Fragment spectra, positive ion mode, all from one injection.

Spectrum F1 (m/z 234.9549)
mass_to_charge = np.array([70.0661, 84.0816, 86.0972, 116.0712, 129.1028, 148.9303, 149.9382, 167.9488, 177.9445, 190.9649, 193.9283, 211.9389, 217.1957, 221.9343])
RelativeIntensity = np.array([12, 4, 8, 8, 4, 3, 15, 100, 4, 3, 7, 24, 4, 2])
Reads as iron adduct ion (FeC6H6NO4Na+). (p = 0.56). RT 483 s.

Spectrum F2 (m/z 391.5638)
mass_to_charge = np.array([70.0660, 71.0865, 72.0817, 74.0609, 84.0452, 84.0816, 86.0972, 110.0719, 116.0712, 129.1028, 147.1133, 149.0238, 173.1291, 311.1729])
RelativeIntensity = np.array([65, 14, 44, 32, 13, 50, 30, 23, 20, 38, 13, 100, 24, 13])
By mass alone: 147.1133 C6H15N2O2+, 116.0712 C5H10NO2+, 110.0719 C5H8N3+, 86.0972 C5H12N+, 84.0816 C5H10N+, 84.0452 C4H6NO+, 74.0609 C3H8NO+, 72.0817 C4H10N+, 71.0865 C5H11+, 70.0660 C4H8N+. Often a marker: 110.0719 (histidine immonium), 86.0972 (leucine or isoleucine immonium), 84.0816 (lysine or pipecolate immonium); isomers are possible. Formula: undetermined. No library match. RT 472 s.

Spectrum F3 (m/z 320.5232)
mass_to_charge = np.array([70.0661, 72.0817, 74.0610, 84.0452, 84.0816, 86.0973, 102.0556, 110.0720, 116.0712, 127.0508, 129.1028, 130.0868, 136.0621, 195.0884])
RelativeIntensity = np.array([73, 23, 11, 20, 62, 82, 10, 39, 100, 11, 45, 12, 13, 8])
By mass alone: 116.0712 C5H10NO2+, 110.0720 C5H8N3+, 102.0556 C4H8NO2+, 86.0973 C5H12N+, 84.0816 C5H10N+, 84.0452 C4H6NO+, 74.0610 C3H8NO+, 72.0817 C4H10N+, 70.0661 C4H8N+. Often a marker: 110.0720 (histidine immonium), 84.0816 (lysine or pipecolate immonium), 84.0452 (glutamate or glutamine fragment); isomers are possible. Formula: undetermined. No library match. RT 489 s.

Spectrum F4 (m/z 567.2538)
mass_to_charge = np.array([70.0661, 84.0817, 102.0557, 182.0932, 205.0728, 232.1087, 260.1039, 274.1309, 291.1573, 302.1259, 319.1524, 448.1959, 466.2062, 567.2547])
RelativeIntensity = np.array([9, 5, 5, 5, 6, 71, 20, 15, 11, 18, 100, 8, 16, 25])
By mass alone: 102.0557 C4H8NO2+, 70.0661 C4H8N+. Formula: undetermined. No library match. RT 499 s.

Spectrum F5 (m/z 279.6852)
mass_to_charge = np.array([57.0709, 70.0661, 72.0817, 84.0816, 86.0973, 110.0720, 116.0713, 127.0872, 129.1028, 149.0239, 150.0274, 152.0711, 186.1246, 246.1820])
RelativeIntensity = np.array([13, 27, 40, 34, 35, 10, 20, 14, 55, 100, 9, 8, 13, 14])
By mass alone: 72.0817 C4H10N+, 70.0661 C4H8N+, 57.0709 C4H9+. Often a marker: 70.0661 (proline immonium); isomers are possible. Formula: undetermined. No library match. RT 488 s.

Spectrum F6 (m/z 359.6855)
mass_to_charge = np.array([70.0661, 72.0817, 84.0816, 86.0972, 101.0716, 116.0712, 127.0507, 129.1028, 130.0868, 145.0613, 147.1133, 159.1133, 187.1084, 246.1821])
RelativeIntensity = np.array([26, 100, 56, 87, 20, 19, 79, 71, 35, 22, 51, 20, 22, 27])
By mass alone: 147.1133 C6H15N2O2+, 145.0613 C5H9N2O3+, 127.0507 C5H7N2O2+, 116.0712 C5H10NO2+, 101.0716 C4H9N2O+, 86.0972 C5H12N+, 84.0816 C5H10N+, 72.0817 C4H10N+, 70.0661 C4H8N+. Often a marker: 86.0972 (leucine or isoleucine immonium), 84.0816 (lysine or pipecolate immonium), 70.0661 (proline immonium); isomers are possible. Formula: undetermined. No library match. RT 494 s.

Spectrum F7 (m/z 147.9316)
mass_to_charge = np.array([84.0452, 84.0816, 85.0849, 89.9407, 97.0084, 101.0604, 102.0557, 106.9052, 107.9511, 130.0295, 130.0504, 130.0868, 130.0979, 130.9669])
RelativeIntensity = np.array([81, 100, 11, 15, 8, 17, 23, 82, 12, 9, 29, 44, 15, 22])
Formula: undetermined. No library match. RT 480 s.

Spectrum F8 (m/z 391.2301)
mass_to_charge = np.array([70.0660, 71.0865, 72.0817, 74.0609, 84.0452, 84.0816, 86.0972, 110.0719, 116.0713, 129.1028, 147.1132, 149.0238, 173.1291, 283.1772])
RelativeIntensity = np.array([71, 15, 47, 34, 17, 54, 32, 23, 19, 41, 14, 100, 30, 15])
By mass alone: 147.1132 C6H15N2O2+, 116.0713 C5H10NO2+, 110.0719 C5H8N3+, 86.0972 C5H12N+, 84.0816 C5H10N+, 84.0452 C4H6NO+, 74.0609 C3H8NO+, 72.0817 C4H10N+, 71.0865 C5H11+, 70.0660 C4H8N+. Often a marker: 110.0719 (histidine immonium), 86.0972 (leucine or isoleucine immonium), 84.0816 (lysine or pipecolate immonium); isomers are possible. Formula: undetermined. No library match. RT 472 s.

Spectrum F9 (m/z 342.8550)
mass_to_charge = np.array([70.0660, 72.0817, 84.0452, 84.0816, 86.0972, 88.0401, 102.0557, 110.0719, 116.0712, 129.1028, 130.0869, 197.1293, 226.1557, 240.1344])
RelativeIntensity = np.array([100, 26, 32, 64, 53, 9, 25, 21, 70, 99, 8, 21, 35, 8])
By mass alone: 116.0712 C5H10NO2+, 110.0719 C5H8N3+, 102.0557 C4H8NO2+, 88.0401 C3H6NO2+, 86.0972 C5H12N+, 84.0816 C5H10N+, 84.0452 C4H6NO+, 72.0817 C4H10N+, 70.0660 C4H8N+. Often a marker: 110.0719 (histidine immonium), 86.0972 (leucine or isoleucine immonium), 84.0816 (lysine or pipecolate immonium); isomers are possible. Formula: undetermined. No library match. RT 473 s.

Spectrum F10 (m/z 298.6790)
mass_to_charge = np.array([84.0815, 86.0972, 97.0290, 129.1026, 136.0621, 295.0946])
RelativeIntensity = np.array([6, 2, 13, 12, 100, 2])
By mass alone: 97.0290 C5H5O2+, 84.0815 C5H10N+. Formula: undetermined. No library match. RT 493 s.

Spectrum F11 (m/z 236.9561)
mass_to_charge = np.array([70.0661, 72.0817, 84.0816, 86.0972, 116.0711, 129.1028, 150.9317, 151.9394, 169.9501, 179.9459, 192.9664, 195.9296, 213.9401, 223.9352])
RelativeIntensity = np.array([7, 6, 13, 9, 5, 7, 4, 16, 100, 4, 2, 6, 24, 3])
Formula: undetermined. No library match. RT 484 s.

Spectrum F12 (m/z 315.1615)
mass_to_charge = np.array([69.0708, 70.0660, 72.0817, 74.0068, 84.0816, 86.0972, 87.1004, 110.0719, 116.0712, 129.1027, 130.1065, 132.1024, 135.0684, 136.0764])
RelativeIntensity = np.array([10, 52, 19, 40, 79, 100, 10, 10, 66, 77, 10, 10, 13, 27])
By mass alone: 110.0719 C5H8N3+, 86.0972 C5H12N+, 84.0816 C5H10N+, 72.0817 C4H10N+, 70.0660 C4H8N+, 69.0708 C5H9+. Often a marker: 86.0972 (leucine or isoleucine immonium), 84.0816 (lysine or pipecolate immonium), 70.0660 (proline immonium); isomers are possible. Formula: undetermined. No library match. RT 477 s.

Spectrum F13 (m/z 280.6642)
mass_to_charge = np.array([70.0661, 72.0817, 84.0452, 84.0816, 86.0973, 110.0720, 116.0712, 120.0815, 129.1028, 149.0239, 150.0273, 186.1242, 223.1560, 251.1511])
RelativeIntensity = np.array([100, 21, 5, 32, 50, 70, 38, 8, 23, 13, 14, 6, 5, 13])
By mass alone: 72.0817 C4H10N+, 70.0661 C4H8N+. Often a marker: 70.0661 (proline immonium); isomers are possible. Formula: undetermined. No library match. RT 473 s.

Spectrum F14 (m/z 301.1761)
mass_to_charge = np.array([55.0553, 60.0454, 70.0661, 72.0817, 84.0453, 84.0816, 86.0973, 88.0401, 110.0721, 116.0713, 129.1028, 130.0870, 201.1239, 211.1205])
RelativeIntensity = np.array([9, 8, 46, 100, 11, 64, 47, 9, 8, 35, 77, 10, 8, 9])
Tentative composition C14H25N2O5+. Class: Carboxylic acids and derivatives. (p = 0.60). RT 481 s.
Structure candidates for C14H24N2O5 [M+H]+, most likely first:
  CC(C)(C)OC(=O)CCC(N)C(=O)N1CCCC1C(=O)O (in silico) (0.08)
  CC(C)(C)OC(=O)C(N)CCC(=O)N1CCCC1C(=O)O (in silico) (0.03)
  none of these (0.89)
Assigned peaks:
  m/z 55.0553 C4H7+
  m/z 60.0454 C2H6NO+
  m/z 70.0661 C4H8N+
  m/z 72.0817 C4H10N+
  m/z 84.0453 C4H6NO+
  m/z 84.0816 C5H10N+
  m/z 86.0973 C5H12N+
  m/z 88.0401 C3H6NO2+
  m/z 116.0713 C5H10NO2+
  m/z 129.1028 C6H13N2O+
  m/z 130.0870 C6H12NO2+
  m/z 201.1239 C9H17N2O3+

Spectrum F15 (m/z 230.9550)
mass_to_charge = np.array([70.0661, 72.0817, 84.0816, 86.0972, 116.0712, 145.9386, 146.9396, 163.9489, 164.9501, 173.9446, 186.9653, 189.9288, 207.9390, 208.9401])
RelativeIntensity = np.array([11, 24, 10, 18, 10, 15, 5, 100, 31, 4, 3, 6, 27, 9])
Formula: undetermined. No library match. RT 484 s.

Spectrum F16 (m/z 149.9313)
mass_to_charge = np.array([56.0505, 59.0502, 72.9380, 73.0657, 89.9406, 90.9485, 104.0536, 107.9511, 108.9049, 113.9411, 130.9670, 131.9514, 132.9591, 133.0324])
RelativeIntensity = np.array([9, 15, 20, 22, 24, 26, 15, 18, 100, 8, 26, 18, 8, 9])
Likely inorganic or metal-containing ion. (p = 0.80). RT 480 s.

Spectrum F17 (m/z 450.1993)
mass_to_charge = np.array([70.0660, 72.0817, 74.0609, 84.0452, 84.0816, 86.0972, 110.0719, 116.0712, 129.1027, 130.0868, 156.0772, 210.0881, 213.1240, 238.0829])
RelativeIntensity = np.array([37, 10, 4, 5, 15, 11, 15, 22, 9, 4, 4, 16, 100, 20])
By mass alone: 116.0712 C5H10NO2+, 110.0719 C5H8N3+, 86.0972 C5H12N+, 84.0816 C5H10N+, 72.0817 C4H10N+, 70.0660 C4H8N+. Often a marker: 70.0660 (proline immonium); isomers are possible. Candidate ion formulas, none certain: C20H28N5O7+ (score 0.18, explains 97%). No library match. RT 491 s.

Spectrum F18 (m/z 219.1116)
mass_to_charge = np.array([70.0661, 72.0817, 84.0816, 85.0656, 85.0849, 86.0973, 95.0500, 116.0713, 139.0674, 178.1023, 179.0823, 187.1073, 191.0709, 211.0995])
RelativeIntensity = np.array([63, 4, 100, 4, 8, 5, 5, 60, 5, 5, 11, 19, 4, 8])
By mass alone: 116.0713 C5H10NO2+, 95.0500 C6H7O+, 86.0973 C5H12N+, 84.0816 C5H10N+, 70.0661 C4H8N+. Often a marker: 84.0816 (lysine or pipecolate immonium), 70.0661 (proline immonium); isomers are possible. Formula: undetermined. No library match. RT 500 s.

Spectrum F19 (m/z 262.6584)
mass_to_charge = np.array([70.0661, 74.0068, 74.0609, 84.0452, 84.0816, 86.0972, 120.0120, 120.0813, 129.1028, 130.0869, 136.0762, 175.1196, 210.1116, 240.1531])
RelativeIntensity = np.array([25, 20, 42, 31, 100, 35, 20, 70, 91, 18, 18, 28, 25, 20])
Formula: undetermined. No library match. RT 478 s.

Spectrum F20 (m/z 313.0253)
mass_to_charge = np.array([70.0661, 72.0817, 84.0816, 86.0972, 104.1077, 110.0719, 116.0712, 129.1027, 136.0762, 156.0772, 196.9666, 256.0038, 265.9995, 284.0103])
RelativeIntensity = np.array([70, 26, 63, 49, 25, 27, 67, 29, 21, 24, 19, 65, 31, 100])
By mass alone: 110.0719 C5H8N3+, 104.1077 C5H14NO+, 86.0972 C5H12N+, 84.0816 C5H10N+, 72.0817 C4H10N+, 70.0661 C4H8N+. Often a marker: 110.0719 (histidine immonium), 104.1077 (choline), 84.0816 (lysine or pipecolate immonium); isomers are possible. Formula: undetermined. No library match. RT 484 s.

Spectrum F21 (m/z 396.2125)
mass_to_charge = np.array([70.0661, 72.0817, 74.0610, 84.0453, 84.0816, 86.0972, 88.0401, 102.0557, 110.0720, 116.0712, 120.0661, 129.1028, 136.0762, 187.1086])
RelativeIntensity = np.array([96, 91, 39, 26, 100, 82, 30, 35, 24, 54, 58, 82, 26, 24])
Likely formula C19H29N3O6 ([M+H]+, ion C19H30N3O6+). (p = 0.74). RT 496 s.
Assigned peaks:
  m/z 70.0661 C4H8N+
  m/z 72.0817 C4H10N+
  m/z 74.0610 C3H8NO+
  m/z 84.0453 C4H6NO+
  m/z 84.0816 C5H10N+
  m/z 86.0972 C5H12N+
  m/z 88.0401 C3H6NO2+
  m/z 102.0557 C4H8NO2+
  m/z 110.0720 C5H8N3+
  m/z 116.0712 C5H10NO2+
  m/z 120.0661 C4H10NO3+
  m/z 129.1028 C6H13N2O+
  m/z 136.0762 C8H10NO+
  m/z 187.1086 C8H15N2O3+

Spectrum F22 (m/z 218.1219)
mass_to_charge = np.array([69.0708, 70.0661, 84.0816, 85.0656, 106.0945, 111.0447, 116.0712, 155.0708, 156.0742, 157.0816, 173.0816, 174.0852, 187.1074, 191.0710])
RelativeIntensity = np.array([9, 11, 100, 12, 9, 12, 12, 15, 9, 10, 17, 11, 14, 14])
By mass alone: 116.0712 C5H10NO2+, 85.0656 C5H9O+, 84.0816 C5H10N+, 70.0661 C4H8N+, 69.0708 C5H9+. Often a marker: 84.0816 (lysine or pipecolate immonium); isomers are possible. Candidate ion formulas, none certain: C10H20NO2S+ (score 0.31, explains 56%). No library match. RT 499 s.

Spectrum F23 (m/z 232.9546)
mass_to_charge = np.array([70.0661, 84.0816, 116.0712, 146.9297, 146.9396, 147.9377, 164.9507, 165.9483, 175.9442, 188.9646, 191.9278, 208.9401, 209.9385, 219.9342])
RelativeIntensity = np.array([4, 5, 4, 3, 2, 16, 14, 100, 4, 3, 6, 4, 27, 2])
Likely inorganic or metal-containing ion. (p = 0.80). RT 483 s.

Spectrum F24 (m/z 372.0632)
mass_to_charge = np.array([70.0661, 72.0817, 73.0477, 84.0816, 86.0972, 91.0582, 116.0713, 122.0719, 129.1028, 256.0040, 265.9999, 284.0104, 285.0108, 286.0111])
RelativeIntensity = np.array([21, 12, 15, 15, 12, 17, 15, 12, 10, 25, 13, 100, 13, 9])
Reads as iron adduct ion (FeC12H25O7Cl+). (p = 0.51). RT 483 s.

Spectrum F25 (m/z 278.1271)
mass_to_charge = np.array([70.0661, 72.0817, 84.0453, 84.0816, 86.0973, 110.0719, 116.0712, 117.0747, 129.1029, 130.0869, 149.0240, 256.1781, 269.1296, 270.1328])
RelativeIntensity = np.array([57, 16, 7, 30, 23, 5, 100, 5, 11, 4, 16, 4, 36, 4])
By mass alone: 116.0712 C5H10NO2+, 110.0719 C5H8N3+, 86.0973 C5H12N+, 84.0816 C5H10N+, 84.0453 C4H6NO+, 72.0817 C4H10N+, 70.0661 C4H8N+. Often a marker: 86.0973 (leucine or isoleucine immonium), 84.0816 (lysine or pipecolate immonium), 70.0661 (proline immonium); isomers are possible. Formula: undetermined. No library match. RT 501 s.

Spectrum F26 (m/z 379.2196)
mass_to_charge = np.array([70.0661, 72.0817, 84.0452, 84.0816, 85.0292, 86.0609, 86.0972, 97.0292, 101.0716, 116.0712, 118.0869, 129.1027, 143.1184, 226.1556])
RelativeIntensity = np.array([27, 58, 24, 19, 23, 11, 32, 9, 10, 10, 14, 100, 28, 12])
By mass alone: 118.0869 C5H12NO2+, 116.0712 C5H10NO2+, 101.0716 C4H9N2O+, 97.0292 C5H5O2+, 86.0972 C5H12N+, 86.0609 C4H8NO+, 85.0292 C4H5O2+, 84.0816 C5H10N+, 84.0452 C4H6NO+, 72.0817 C4H10N+, 70.0661 C4H8N+. Often a marker: 86.0972 (leucine or isoleucine immonium), 84.0816 (lysine or pipecolate immonium), 84.0452 (glutamate or glutamine fragment); isomers are possible. Candidate ion formulas, none certain: C15H31N4O7+ (score 0.31, explains 93%). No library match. RT 468 s.

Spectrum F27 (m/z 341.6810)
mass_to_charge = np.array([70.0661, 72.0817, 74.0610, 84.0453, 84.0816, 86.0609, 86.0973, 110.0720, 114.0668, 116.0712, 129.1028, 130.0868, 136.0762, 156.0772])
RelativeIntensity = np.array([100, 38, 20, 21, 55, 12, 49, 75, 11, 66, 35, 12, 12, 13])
By mass alone: 116.0712 C5H10NO2+, 114.0668 C4H8N3O+, 110.0720 C5H8N3+, 86.0973 C5H12N+, 86.0609 C4H8NO+, 84.0816 C5H10N+, 84.0453 C4H6NO+, 74.0610 C3H8NO+, 72.0817 C4H10N+, 70.0661 C4H8N+. Often a marker: 110.0720 (histidine immonium), 86.0973 (leucine or isoleucine immonium), 84.0816 (lysine or pipecolate immonium); isomers are possible. Formula: undetermined. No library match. RT 470 s.

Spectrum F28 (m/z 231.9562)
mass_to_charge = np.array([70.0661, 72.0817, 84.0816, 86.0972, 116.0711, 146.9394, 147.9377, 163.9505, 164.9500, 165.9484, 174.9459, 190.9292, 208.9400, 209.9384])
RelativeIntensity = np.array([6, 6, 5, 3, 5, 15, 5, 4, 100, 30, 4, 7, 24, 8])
Likely inorganic or metal-containing ion. (p = 0.80). RT 483 s.

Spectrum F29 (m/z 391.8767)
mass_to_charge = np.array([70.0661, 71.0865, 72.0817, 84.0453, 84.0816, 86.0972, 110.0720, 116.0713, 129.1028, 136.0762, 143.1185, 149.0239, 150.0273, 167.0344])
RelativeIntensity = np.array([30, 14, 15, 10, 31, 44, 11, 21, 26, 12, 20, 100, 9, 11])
By mass alone: 116.0713 C5H10NO2+, 110.0720 C5H8N3+, 86.0972 C5H12N+, 84.0816 C5H10N+, 84.0453 C4H6NO+, 72.0817 C4H10N+, 71.0865 C5H11+, 70.0661 C4H8N+. Often a marker: 84.0816 (lysine or pipecolate immonium), 70.0661 (proline immonium); isomers are possible. Formula: undetermined. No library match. RT 487 s.

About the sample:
Source: Mus musculus
MS platform: Q-Exactive
Study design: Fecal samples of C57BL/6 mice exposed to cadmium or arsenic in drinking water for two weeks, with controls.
Run details: method: nanoLC Q-Exactive positive DDA; time: 2 weeks exposure; strain: C57BL/6; material: feces; medium: drinking water
Title: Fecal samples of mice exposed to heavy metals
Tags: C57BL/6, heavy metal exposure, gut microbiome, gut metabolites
